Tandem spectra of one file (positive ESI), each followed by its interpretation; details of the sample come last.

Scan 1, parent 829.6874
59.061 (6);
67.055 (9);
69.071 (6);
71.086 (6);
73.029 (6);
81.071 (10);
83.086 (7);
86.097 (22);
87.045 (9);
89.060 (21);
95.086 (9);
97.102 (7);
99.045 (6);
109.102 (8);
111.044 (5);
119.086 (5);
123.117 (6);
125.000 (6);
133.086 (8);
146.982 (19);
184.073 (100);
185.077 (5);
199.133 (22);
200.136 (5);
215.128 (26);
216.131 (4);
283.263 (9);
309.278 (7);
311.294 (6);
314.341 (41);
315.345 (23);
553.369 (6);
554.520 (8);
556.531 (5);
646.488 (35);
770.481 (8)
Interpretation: Low-mass fragments fit 109.102 C8H13+, 99.045 C5H7O2+, 97.102 C7H13+, 95.086 C7H11+, 89.060 C4H9O2+, 87.045 C4H7O2+, 86.097 C5H12N+, 83.086 C6H11+, 81.071 C6H9+, 73.029 C3H5O2+, 71.086 C5H11+, 69.071 C5H9+, 67.055 C5H7+, 59.061 C2H7N2+. Often a marker: 89.060 (polyethylene glycol unit); isomers are possible. Collision energy 25.

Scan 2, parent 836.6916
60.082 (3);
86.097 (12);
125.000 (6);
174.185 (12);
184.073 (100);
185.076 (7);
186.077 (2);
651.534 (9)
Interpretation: Tentative composition C46H96N2O8P+. What was isolated is the M+1 isotope of that ion. Collision energy 25.

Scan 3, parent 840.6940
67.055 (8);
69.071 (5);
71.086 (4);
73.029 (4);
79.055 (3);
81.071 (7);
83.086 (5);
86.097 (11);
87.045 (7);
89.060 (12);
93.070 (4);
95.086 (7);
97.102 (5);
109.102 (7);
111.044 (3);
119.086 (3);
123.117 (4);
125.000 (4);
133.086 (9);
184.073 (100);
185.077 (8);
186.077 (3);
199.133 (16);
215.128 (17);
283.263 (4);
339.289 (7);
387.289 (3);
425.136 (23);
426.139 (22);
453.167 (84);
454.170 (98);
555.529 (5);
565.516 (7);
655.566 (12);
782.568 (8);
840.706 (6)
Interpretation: Low-mass fragments fit 109.102 C8H13+, 95.086 C7H11+, 89.060 C4H9O2+, 87.045 C4H7O2+, 86.097 C5H12N+, 83.086 C6H11+, 81.071 C6H9+, 69.071 C5H9+, 67.055 C5H7+. Collision energy 25.

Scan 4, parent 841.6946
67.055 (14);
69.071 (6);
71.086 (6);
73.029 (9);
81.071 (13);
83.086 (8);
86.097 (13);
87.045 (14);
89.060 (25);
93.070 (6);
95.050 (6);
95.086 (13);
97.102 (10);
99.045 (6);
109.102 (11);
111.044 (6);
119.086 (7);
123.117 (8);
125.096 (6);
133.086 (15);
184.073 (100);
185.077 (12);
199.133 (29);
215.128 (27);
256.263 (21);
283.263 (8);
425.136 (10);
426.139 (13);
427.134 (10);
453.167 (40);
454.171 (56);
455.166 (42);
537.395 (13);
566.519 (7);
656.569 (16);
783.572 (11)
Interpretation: Low-mass fragments fit 111.044 C6H7O2+, 109.102 C8H13+, 99.045 C5H7O2+, 97.102 C7H13+, 95.086 C7H11+, 95.050 C6H7O+, 93.070 C7H9+, 89.060 C4H9O2+, 87.045 C4H7O2+, 86.097 C5H12N+, 83.086 C6H11+, 81.071 C6H9+, 73.029 C3H5O2+, 71.086 C5H11+, 69.071 C5H9+, 67.055 C5H7+. Often a marker: 89.060 (polyethylene glycol unit); isomers are possible. Collision energy 25.

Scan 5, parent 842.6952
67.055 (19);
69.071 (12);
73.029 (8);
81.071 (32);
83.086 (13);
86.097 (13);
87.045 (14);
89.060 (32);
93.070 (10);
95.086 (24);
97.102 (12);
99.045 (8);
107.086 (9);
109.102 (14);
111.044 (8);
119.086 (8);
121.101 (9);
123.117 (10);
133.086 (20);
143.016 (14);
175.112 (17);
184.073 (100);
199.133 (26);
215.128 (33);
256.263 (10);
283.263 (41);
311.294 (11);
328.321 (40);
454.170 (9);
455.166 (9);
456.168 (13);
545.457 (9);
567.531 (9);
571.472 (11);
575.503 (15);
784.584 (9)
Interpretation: Low-mass fragments fit 111.044 C6H7O2+, 109.102 C8H13+, 107.086 C8H11+, 99.045 C5H7O2+, 97.102 C7H13+, 95.086 C7H11+, 93.070 C7H9+, 89.060 C4H9O2+, 87.045 C4H7O2+, 86.097 C5H12N+, 83.086 C6H11+, 81.071 C6H9+, 73.029 C3H5O2+, 69.071 C5H9+, 67.055 C5H7+. Often a marker: 89.060 (polyethylene glycol unit); isomers are possible. Collision energy 25.

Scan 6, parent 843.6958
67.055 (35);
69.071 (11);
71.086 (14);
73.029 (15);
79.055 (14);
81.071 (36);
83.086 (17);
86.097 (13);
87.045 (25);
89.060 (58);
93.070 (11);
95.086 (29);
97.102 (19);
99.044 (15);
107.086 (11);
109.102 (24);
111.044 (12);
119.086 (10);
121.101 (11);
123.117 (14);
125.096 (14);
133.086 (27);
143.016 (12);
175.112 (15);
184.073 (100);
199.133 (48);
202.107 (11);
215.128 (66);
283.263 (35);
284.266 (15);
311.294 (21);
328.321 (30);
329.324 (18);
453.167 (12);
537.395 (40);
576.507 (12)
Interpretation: Low-mass fragments fit 109.102 C8H13+, 107.086 C8H11+, 99.044 C5H7O2+, 97.102 C7H13+, 95.086 C7H11+, 93.070 C7H9+, 89.060 C4H9O2+, 87.045 C4H7O2+, 86.097 C5H12N+, 83.086 C6H11+, 81.071 C6H9+, 79.055 C6H7+, 73.029 C3H5O2+, 71.086 C5H11+, 69.071 C5H9+, 67.055 C5H7+. Often a marker: 89.060 (polyethylene glycol unit); isomers are possible. Collision energy 25.

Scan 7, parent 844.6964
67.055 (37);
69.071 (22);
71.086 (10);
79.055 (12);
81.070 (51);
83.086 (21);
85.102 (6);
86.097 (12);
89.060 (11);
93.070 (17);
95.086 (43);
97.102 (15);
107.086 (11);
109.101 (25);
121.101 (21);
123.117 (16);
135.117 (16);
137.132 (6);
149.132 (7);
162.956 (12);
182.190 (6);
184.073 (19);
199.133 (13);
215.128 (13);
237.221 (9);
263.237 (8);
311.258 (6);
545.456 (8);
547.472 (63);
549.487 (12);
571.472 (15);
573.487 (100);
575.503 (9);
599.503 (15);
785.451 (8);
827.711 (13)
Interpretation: Low-mass fragments fit 109.101 C8H13+, 107.086 C8H11+, 97.102 C7H13+, 95.086 C7H11+, 93.070 C7H9+, 89.060 C4H9O2+, 86.097 C5H12N+, 85.102 C6H13+, 83.086 C6H11+, 81.070 C6H9+, 79.055 C6H7+, 71.086 C5H11+, 69.071 C5H9+, 67.055 C5H7+. Collision energy 25.

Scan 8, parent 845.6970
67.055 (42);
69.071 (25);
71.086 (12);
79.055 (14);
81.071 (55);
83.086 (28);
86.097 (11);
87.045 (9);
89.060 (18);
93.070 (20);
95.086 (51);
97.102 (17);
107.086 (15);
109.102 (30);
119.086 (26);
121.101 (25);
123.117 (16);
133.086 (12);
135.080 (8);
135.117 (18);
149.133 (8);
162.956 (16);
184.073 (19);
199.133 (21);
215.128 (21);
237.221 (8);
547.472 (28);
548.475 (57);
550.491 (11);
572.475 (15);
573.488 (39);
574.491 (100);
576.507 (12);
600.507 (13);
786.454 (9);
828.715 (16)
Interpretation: Low-mass fragments fit 109.102 C8H13+, 107.086 C8H11+, 97.102 C7H13+, 95.086 C7H11+, 93.070 C7H9+, 89.060 C4H9O2+, 87.045 C4H7O2+, 86.097 C5H12N+, 83.086 C6H11+, 81.071 C6H9+, 79.055 C6H7+, 71.086 C5H11+, 69.071 C5H9+, 67.055 C5H7+. Often a marker: 89.060 (polyethylene glycol unit); isomers are possible. Collision energy 25.

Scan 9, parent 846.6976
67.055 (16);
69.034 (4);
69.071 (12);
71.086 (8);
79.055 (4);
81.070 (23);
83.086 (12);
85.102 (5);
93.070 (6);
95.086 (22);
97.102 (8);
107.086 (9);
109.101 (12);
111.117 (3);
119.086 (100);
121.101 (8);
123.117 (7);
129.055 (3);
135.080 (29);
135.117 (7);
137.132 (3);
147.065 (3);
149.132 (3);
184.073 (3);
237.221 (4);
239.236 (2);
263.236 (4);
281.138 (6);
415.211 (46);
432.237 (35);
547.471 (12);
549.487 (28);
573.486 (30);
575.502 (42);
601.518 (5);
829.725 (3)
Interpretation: Low-mass fragments fit 97.102 C7H13+, 95.086 C7H11+, 93.070 C7H9+, 83.086 C6H11+, 81.070 C6H9+, 71.086 C5H11+, 69.071 C5H9+, 67.055 C5H7+. Collision energy 25.

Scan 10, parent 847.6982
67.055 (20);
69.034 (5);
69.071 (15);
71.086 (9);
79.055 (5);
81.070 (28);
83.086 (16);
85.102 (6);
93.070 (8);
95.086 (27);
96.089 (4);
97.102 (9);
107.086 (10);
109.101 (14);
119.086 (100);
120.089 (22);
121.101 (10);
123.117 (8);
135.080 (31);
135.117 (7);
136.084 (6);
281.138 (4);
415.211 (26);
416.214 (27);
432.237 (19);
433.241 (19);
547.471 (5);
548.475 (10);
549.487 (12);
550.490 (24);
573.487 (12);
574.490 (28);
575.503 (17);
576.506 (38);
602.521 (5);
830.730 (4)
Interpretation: Low-mass fragments fit 97.102 C7H13+, 95.086 C7H11+, 93.070 C7H9+, 85.102 C6H13+, 83.086 C6H11+, 81.070 C6H9+, 71.086 C5H11+, 69.071 C5H9+, 67.055 C5H7+. Collision energy 25.

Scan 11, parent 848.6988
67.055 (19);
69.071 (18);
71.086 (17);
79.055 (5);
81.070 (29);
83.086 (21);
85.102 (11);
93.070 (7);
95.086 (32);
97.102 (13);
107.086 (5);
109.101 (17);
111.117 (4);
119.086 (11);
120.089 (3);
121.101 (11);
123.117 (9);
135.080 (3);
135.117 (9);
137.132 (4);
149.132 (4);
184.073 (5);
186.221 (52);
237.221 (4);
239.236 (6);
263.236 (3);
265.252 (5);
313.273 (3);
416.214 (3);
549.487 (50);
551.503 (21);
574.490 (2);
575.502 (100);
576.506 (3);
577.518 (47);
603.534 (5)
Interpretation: Low-mass fragments fit 97.102 C7H13+, 95.086 C7H11+, 93.070 C7H9+, 85.102 C6H13+, 83.086 C6H11+, 81.070 C6H9+, 71.086 C5H11+, 69.071 C5H9+, 67.055 C5H7+. Collision energy 25.

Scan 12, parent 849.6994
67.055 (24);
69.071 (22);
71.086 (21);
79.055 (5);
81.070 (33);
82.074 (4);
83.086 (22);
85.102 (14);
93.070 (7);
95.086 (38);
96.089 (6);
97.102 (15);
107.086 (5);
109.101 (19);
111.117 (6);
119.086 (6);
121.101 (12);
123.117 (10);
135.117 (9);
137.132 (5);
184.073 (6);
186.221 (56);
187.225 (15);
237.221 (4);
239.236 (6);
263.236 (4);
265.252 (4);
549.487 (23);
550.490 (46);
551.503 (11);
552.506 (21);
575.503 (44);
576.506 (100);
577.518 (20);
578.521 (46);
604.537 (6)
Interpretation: Low-mass fragments fit 107.086 C8H11+, 97.102 C7H13+, 95.086 C7H11+, 93.070 C7H9+, 85.102 C6H13+, 83.086 C6H11+, 81.070 C6H9+, 71.086 C5H11+, 69.071 C5H9+, 67.055 C5H7+. Collision energy 25.

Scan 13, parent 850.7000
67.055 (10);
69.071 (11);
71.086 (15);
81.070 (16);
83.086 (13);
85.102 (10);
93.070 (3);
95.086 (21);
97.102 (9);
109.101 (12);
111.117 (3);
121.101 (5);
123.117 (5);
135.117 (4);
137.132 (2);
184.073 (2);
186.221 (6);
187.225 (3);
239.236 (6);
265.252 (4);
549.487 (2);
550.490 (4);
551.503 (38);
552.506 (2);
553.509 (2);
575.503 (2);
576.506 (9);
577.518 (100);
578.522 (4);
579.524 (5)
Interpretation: Low-mass fragments fit 97.102 C7H13+, 95.086 C7H11+, 85.102 C6H13+, 83.086 C6H11+, 81.070 C6H9+, 71.086 C5H11+, 69.071 C5H9+, 67.055 C5H7+. Collision energy 25.

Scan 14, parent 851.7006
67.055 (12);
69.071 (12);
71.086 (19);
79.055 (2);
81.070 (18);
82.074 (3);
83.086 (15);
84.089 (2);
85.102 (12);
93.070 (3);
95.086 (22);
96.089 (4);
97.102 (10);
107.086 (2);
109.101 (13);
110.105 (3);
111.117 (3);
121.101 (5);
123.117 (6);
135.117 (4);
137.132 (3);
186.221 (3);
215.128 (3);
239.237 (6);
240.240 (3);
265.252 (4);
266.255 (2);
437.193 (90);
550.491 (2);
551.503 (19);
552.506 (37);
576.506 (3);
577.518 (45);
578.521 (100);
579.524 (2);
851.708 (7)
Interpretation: Low-mass fragments fit 97.102 C7H13+, 95.086 C7H11+, 85.102 C6H13+, 83.086 C6H11+, 81.070 C6H9+, 71.086 C5H11+, 69.071 C5H9+, 67.055 C5H7+. Collision energy 25.

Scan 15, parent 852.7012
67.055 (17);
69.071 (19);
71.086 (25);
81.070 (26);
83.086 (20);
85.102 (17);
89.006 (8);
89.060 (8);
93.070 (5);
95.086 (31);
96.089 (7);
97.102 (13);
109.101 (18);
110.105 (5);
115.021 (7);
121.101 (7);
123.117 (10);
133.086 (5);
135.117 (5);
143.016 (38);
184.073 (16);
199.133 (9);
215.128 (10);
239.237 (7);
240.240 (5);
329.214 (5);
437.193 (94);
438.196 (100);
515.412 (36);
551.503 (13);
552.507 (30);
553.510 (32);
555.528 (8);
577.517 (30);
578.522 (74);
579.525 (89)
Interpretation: Low-mass fragments fit 109.101 C8H13+, 97.102 C7H13+, 95.086 C7H11+, 93.070 C7H9+, 89.060 C4H9O2+, 85.102 C6H13+, 83.086 C6H11+, 81.070 C6H9+, 71.086 C5H11+, 69.071 C5H9+, 67.055 C5H7+. Collision energy 25.

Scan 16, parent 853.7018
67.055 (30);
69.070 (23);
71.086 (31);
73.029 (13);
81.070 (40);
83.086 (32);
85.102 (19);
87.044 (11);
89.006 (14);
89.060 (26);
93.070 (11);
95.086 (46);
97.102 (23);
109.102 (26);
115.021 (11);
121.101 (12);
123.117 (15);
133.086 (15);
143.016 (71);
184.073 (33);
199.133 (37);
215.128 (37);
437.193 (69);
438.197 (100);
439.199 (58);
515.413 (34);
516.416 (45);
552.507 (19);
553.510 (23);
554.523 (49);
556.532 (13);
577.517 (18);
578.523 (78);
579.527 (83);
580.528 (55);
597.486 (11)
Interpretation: Tentative composition C46H98N2O9P+. This ion alone may not settle the call. Collision energy 25.

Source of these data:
Sample origin: Mus musculus
MS platform: Thermo Q Exactive Plus Orbitrap
Sample metadata: material: liver; treatment: vehicle (PBS); time: 12 weeks; condition: PBS; sample source: Liver; chromatography: None (Direct infusion)
Dataset: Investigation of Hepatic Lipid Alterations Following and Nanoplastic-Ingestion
